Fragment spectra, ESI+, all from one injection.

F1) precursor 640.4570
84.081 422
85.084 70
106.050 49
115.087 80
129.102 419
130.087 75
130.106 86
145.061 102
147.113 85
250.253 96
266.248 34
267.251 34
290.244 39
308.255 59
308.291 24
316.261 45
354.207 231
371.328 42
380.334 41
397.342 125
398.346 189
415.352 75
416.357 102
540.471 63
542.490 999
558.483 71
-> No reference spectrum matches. No formula scored well. By mass alone: 145.061 C5H9N2O3+, 129.102 C6H13N2O+, 84.081 C5H10N+. Commonly read as 84.081 (lysine or pipecolate immonium), though other structures fit. RT = 23.4 min

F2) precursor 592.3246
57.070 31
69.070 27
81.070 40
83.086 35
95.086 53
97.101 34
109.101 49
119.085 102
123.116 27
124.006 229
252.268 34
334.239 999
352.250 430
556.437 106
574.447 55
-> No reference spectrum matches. Candidate ion formulas, none certain: C32H50NO7S+, score 0.11. By mass alone: 119.085 C9H11+, 95.086 C7H11+. RT = 22.7 min

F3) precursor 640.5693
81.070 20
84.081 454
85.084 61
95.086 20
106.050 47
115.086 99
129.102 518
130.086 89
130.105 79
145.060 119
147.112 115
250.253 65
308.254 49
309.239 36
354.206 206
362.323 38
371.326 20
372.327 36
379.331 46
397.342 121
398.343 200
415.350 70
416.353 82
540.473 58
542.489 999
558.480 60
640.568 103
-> C38H75N2O5+; most likely C38H74N2O5 as [M+H]+. No structure assigned. Class: Carboxylic acids and derivatives. The selected precursor is its M+1 isotope peak. RT = 23.4 min

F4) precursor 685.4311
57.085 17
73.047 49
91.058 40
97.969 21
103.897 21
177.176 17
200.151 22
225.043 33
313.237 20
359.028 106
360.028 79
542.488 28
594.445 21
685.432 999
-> Ion formula C42H63NaO4P+; adduct and structure open. Another ion of the same compound would help confirm this. RT = 22.7 min

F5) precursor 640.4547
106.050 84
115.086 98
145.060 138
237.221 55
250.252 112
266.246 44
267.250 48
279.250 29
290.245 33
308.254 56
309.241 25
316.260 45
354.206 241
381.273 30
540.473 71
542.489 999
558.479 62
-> Tentative composition C34H67NNaO6S+. RT = 22.7 min.
Structure candidates for C34H67NO6S [M+Na]+, most likely first: 0.37 Flavocristamide A, CC(C)CCCCCCCCCC=CC(O)C(CS(=O)(=O)O)NC(=O)CC(O)CCCCCCCCCCCC(C)C; 0.63 not listed

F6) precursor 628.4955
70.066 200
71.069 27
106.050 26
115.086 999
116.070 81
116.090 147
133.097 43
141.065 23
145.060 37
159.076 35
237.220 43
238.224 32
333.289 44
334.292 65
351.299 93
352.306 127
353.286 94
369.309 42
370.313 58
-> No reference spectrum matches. No formula scored well. By mass alone: 116.070 C5H10NO2+, 115.086 C5H11N2O+, 70.066 C4H8N+. Commonly read as 70.066 (proline immonium), though other structures fit. RT = 22.6 min

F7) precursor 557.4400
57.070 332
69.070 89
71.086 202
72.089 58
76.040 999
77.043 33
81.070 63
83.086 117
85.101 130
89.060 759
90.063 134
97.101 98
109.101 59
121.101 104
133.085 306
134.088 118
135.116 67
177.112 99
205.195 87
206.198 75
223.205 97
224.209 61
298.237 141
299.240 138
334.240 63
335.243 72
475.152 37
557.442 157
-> Ion formula C28H62NO9+; adduct and structure open. The selected precursor is its M+1 isotope peak. RT = 22.5 min

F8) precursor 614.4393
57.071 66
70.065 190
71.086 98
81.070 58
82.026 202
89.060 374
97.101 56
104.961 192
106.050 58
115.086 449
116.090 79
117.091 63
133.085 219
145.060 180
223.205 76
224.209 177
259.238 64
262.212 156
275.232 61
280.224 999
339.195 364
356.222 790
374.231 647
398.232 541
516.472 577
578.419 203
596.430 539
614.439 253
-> Tentative composition C32H65NNaO6S+. RT = 22.7 min.
Structure candidates for C32H65NO6S [M+Na]+, most likely first: 0.19 CC(C)CCCCCCCCCCCC(O)C(CS(=O)(=O)O)NC(=O)C(O)CCCCCCCCCCC(C)C; 0.81 not listed

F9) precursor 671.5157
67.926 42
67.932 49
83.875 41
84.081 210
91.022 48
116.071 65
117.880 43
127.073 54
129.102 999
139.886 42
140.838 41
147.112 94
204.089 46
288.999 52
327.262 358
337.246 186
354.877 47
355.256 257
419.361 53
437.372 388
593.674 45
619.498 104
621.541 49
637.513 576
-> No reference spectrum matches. No formula scored well. By mass alone: 116.071 C5H10NO2+, 84.081 C5H10N+. Commonly read as 84.081 (lysine or pipecolate immonium), though other structures fit. RT = 22.6 min

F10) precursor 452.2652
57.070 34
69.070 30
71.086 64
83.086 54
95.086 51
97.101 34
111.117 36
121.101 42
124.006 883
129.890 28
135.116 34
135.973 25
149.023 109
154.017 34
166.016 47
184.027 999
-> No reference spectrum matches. Candidate ion formulas, none certain: C21H42NO7S+, score 0.83. By mass alone: 95.086 C7H11+, 83.086 C6H11+, 71.086 C5H11+. RT = 23.1 min

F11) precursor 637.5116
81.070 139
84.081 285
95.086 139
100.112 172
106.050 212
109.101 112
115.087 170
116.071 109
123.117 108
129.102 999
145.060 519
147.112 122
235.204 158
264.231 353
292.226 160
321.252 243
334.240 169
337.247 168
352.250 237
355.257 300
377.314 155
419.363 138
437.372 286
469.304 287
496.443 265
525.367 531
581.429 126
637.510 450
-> C37H69N2O6+; most likely C37H68N2O6 as [M+H]+. No structure assigned. RT = 22.7 min

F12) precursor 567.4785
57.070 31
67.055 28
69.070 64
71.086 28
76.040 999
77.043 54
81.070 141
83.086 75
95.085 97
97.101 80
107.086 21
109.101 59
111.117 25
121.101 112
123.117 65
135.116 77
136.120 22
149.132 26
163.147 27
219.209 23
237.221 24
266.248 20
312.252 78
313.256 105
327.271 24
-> Tentatively CCCCCC=CCCCCCCCC(=O)OC(CCCCCCCC)CCCCCCCC(=O)NCC(=O)O or a related isomer (C34H63NO5, [M+H]+). The selected precursor is its M+1 isotope peak. RT = 23.6 min

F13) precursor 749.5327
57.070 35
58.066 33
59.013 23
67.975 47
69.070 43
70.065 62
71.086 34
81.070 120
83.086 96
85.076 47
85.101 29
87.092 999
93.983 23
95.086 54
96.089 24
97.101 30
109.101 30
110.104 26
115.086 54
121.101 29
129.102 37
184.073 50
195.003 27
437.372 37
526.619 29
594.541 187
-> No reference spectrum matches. No formula scored well. By mass alone: 87.092 C4H11N2+, 83.086 C6H11+, 81.070 C6H9+. RT = 23.5 min

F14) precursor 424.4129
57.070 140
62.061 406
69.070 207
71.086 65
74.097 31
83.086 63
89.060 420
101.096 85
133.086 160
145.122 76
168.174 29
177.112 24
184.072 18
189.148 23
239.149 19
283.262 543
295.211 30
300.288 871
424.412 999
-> Tentative composition C27H54NO2+. RT = 22.9 min

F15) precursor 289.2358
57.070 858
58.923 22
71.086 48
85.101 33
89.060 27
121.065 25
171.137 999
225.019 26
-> Tentatively 2-(2-butoxyethoxy)ethyl 2-ethylhexanoate, CCCCOCCOCCOC(=O)C(CC)CCCC (C16H32O4, [M+H]+). RT = 22.5 min.
Structure candidates for C16H32O4 [M+H]+, most likely first: 0.51 2-(2-butoxyethoxy)ethyl 2-ethylhexanoate, CCCCOCCOCCOC(=O)C(CC)CCCC; 0.49 not listed

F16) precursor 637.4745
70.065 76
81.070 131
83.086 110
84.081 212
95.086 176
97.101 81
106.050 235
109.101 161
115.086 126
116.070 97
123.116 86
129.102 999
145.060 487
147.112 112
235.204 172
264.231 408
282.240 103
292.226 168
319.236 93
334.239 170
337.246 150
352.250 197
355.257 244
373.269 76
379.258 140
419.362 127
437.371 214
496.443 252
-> Tentatively CCCCCC=CCCCCCCCC(=O)OC(C=CCCCCCC)CCCCCCC(=O)NCC(=O)NC(CO)C(=O)O or a related isomer (C36H64N2O7, [M+H]+). A better scan would help confirm this. RT = 23.0 min.
Structure candidates for C36H64N2O7 [M+H]+, most likely first: 0.25 CCCCCC=CCCCCCCCC(=O)OC(C=CCCCCCC)CCCCCCC(=O)NCC(=O)NC(CO)C(=O)O; 0.75 not listed

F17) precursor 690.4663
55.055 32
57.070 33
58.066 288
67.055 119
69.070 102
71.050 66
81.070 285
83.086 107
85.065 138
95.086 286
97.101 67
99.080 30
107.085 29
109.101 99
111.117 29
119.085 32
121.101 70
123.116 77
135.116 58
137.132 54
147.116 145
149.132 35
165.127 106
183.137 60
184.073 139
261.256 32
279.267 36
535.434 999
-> C36H69NO9P+; most likely C36H68NO9P as [M+H]+. No structure assigned. Class: Glycerophospholipids. RT = 23.5 min

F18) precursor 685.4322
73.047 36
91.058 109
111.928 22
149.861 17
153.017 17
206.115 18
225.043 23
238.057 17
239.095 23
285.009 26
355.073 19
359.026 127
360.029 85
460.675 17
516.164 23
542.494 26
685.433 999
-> Ion formula C42H63NaO4P+; adduct and structure open. Another ion of the same compound would help confirm this. RT = 23.3 min

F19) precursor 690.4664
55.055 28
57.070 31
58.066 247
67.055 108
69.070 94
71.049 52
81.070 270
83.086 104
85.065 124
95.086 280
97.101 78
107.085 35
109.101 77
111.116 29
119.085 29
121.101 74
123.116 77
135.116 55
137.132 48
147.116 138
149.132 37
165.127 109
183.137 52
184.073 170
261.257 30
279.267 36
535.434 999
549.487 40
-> C36H69NO9P+; most likely C36H68NO9P as [M+H]+. No structure assigned. RT = 22.6 min

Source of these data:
Organism or sample type: Postechiella marina
Acquired on: Q Exactive Plus
Preparation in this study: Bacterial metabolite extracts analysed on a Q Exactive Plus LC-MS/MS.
Study design: Metabolite extracts of marine bacterial isolates from the Wadden Sea were submitted as reference data for microbeMASST. Each run is a different bacterial isolate, with no treatment comparison.
Sample: material: bacterial metabolite extract; setting: Wadden Sea isolate
Data set: microbeMASST submission MPI Bremen
